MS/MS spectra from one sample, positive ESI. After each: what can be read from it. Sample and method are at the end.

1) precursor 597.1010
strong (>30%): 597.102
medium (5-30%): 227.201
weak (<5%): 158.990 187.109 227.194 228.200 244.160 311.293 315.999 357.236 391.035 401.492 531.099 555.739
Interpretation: Ranked ion formulas (unconfirmed): C16H31NaO20P+, score 0.11. tR 743 s. CE 15.

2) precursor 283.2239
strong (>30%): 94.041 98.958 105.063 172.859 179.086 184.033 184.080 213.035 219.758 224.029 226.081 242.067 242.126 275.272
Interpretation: No confident match or formula. tR 755 s. CE 15.

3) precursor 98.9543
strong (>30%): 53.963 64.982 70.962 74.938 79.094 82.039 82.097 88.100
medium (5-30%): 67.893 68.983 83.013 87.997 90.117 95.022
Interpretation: No annotation. tR 776 s. CE 15.

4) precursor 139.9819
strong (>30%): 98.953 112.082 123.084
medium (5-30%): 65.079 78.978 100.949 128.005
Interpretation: Reads as inorganic or metal-containing ion. A better scan would help confirm this. tR 776 s. CE 15.

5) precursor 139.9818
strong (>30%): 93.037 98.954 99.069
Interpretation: Reads as inorganic or metal-containing ion. A better scan would help confirm this. tR 773 s. CE 15.

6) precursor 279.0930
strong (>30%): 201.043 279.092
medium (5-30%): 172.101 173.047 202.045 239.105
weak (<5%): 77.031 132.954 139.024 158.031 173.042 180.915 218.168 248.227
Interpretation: [M+H]+ of C18H15OP; best candidate, uncertain: Triphenylphosphine oxide, O=P(c1ccccc1)(c1ccccc1)c1ccccc1. Likely class: Benzene and substituted derivatives. tR 763 s. CE 15.
Ranked candidates for C18H15OP [M+H]+: Triphenylphosphine oxide, O=P(c1ccccc1)(c1ccccc1)c1ccccc1: 62%; something else: 38%
Assigned peaks: 201.043: C12H10OP+ (loss of C6H6); 279.092: precursor

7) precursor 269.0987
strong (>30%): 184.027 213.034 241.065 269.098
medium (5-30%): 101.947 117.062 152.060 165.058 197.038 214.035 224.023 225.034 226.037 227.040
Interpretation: [M+H]+ of C17H16OS; best candidate, uncertain: 2,4-Diethyl-thioxanthen-9-one, CCc1cc(CC)c2sc3ccccc3c(=O)c2c1. Likely class: Benzothiophenes. tR 751 s. CE 15.
Ranked candidates for C17H16OS [M+H]+: 2,4-Diethyl-thioxanthen-9-one, CCc1cc(CC)c2sc3ccccc3c(=O)c2c1: 54%; 1,2-diethylthioxanthen-9-one, CCc1ccc2sc3ccccc3c(=O)c2c1CC: 5%; 1,4-diethylthioxanthen-9-one, CCc1ccc(CC)c2c(=O)c3ccccc3sc12: 4%; something else: 37%
Assigned peaks: 213.034: C13H9OS+ (loss of C4H8); 225.034: C14H9OS+ (loss of C3H8); 241.065: C15H13OS+ (loss of C2H4); 269.098: precursor

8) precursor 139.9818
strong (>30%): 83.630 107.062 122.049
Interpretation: Reads as inorganic or metal-containing ion. A better scan would help confirm this. tR 762 s. CE 15.

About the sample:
Mass spectrometer: Waters SYNAPT G2-S
